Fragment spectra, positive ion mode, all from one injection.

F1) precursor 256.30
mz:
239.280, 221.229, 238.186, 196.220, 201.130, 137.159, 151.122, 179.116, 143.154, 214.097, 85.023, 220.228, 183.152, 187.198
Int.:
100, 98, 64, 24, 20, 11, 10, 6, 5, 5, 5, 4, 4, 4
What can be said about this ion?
No formula scored well. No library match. Observed at 1950 s.

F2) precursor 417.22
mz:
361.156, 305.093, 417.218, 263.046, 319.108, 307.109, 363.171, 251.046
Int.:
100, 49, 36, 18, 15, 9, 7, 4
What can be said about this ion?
No formula scored well. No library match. Observed at 1747 s.

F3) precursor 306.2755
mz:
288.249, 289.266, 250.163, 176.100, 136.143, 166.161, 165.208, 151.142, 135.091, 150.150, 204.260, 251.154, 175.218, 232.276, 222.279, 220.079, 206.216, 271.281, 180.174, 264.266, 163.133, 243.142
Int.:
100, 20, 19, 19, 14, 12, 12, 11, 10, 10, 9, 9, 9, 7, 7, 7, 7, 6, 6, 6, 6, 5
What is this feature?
Small ions: 163.133 C8H19O3+. No formula scored well. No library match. Observed at 1642 s.

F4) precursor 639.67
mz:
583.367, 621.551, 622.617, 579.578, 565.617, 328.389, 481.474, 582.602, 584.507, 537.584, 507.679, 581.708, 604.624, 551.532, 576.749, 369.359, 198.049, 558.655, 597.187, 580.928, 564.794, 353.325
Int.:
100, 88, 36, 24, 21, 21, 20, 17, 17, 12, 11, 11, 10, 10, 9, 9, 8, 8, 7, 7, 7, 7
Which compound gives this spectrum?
Reads as inorganic or metal-containing ion. Observed at 2339 s.

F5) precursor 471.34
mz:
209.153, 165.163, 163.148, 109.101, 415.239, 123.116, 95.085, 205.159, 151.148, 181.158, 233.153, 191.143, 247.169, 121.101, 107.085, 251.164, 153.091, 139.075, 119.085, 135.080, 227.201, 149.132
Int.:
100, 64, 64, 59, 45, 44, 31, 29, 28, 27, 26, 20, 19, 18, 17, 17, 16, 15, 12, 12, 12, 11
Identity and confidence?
Small ions: 165.163 C12H21+, 163.148 C12H19+, 151.148 C11H19+, 123.116 C9H15+, 121.101 C9H13+, 109.101 C8H13+, 107.085 C8H11+, 95.085 C7H11+. No formula scored well. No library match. Observed at 1985 s.

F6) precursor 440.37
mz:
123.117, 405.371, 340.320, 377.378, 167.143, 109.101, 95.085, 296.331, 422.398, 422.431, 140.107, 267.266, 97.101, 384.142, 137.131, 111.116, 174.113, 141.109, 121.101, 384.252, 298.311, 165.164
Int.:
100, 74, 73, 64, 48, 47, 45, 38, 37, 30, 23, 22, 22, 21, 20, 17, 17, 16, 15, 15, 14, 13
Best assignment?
Small ions: 165.164 C12H21+, 137.131 C10H17+, 123.117 C9H15+, 121.101 C9H13+, 111.116 C8H15+, 109.101 C8H13+, 97.101 C7H13+, 95.085 C7H11+. No formula scored well. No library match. Observed at 2053 s.

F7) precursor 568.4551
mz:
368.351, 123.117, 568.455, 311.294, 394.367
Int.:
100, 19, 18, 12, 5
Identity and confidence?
Small ions: 123.117 C9H15+. No formula scored well. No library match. Observed at 2294 s.

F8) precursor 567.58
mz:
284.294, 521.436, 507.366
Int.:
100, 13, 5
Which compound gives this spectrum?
Possibly a dimer of the ion at 284.294. No formula scored well. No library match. Observed at 1659 s.

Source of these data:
Source: Homo sapiens
Acquired on: LTQ Orbitrap Velos
Study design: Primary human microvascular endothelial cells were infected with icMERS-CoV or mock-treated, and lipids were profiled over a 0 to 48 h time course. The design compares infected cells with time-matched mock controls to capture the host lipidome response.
Treatment: icMERS-CoV infection
Time: 48 h
Method: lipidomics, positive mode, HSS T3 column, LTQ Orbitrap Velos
Extract: MPLEx chloroform phase (lipids)
Material: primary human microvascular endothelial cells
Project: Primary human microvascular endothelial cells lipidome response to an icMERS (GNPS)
